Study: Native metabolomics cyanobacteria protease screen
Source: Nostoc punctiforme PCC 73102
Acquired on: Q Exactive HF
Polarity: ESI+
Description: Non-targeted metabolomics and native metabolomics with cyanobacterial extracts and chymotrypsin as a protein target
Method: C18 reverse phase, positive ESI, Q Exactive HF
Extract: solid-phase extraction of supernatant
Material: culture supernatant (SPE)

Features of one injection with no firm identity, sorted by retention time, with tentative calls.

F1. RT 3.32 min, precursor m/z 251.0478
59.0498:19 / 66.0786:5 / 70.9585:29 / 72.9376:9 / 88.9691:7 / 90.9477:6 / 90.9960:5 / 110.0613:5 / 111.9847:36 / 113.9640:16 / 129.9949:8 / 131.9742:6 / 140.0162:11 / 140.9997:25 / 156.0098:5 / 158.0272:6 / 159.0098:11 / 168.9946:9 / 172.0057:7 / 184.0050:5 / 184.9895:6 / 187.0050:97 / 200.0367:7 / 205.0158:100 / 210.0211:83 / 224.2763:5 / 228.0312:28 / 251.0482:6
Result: Probably not a sample metabolite as such: iron adduct ion, FeC10H15N2O2+. (p = 0.57)

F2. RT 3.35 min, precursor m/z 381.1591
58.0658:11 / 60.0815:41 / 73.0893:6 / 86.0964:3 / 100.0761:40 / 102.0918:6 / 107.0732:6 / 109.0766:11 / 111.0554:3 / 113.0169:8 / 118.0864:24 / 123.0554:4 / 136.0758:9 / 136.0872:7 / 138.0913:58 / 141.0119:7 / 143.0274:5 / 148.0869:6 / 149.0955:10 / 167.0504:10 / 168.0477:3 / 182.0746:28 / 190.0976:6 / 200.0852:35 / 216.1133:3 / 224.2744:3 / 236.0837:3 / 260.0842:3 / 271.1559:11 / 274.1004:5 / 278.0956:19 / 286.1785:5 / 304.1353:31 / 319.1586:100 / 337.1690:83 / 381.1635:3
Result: Mass differences fit CO2 to 337.1690. By mass alone: 148.0869 C8H10N3+, 138.0913 C8H12NO+, 136.0872 C7H10N3+, 136.0758 C8H10NO+, 118.0864 C5H12NO2+, 109.0766 C6H9N2+, 102.0918 C5H12NO+, 100.0761 C5H10NO+. Formula: undetermined. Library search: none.

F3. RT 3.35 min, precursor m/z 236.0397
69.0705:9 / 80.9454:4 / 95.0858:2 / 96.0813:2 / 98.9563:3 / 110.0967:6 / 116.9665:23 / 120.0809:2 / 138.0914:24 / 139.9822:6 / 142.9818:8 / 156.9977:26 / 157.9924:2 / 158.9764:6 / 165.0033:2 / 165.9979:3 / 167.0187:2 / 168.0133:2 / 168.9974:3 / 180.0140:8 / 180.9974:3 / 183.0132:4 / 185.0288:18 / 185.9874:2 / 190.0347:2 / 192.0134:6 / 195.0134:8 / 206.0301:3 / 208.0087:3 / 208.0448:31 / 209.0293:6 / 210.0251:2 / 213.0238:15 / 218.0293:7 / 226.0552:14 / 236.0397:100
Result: Mass differences fit H2O to 218.0293, HCN to 209.0293, CO to 208.0448, CH2O to 206.0301. Formula: undetermined. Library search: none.

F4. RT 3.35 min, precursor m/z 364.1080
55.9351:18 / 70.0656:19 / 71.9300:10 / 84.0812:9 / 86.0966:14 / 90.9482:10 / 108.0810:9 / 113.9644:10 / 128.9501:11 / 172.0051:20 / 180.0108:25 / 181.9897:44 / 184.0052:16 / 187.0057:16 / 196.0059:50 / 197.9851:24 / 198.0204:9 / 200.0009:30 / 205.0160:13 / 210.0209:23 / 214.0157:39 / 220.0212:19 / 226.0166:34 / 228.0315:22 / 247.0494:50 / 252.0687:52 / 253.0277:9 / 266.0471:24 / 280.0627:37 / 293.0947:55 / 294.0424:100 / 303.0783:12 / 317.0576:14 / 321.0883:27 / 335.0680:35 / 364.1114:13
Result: By mass alone: 108.0810 C7H10N+, 86.0966 C5H12N+, 84.0812 C5H10N+, 70.0656 C4H8N+. Often a marker: 70.0656 (proline immonium); isomers are possible. Formula: undetermined. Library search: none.

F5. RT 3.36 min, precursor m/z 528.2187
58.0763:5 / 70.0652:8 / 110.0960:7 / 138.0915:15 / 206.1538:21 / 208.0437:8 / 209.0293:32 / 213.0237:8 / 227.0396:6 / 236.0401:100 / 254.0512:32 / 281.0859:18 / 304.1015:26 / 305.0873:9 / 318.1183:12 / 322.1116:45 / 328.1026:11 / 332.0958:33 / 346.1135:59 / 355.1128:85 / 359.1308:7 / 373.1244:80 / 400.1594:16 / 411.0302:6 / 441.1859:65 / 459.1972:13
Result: By mass alone: 138.0915 C8H12NO+, 70.0652 C4H8N+. Formula: undetermined. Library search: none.

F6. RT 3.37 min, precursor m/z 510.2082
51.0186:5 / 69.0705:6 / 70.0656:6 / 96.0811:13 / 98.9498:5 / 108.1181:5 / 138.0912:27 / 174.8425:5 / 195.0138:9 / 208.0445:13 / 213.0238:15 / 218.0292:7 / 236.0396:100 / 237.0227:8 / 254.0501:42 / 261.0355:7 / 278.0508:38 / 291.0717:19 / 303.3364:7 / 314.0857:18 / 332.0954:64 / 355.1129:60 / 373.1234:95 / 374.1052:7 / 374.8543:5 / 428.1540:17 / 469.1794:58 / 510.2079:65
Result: By mass alone: 138.0912 C8H12NO+, 96.0811 C6H10N+, 70.0656 C4H8N+, 69.0705 C5H9+. Formula: undetermined. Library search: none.

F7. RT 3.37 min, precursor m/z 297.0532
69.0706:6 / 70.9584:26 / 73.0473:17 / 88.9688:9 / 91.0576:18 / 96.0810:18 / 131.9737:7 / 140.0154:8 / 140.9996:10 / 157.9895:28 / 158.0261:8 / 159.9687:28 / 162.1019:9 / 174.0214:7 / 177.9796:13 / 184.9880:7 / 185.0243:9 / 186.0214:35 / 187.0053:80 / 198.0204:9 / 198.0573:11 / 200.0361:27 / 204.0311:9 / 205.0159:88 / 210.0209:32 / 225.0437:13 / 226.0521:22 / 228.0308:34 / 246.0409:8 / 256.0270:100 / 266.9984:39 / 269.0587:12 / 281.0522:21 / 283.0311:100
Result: Mass differences fit CO to 269.0587. By mass alone: 96.0810 C6H10N+. Formula: undetermined. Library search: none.

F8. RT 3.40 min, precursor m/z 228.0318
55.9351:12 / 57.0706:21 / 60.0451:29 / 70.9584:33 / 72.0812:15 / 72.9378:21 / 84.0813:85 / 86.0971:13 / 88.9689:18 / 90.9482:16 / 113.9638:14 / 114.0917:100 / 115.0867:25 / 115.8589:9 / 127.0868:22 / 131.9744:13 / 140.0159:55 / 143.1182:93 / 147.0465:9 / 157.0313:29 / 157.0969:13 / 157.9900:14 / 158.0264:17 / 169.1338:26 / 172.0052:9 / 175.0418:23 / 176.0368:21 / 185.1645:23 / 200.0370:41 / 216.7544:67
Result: Mass differences fit CO to 200.0370. Formula: undetermined. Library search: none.
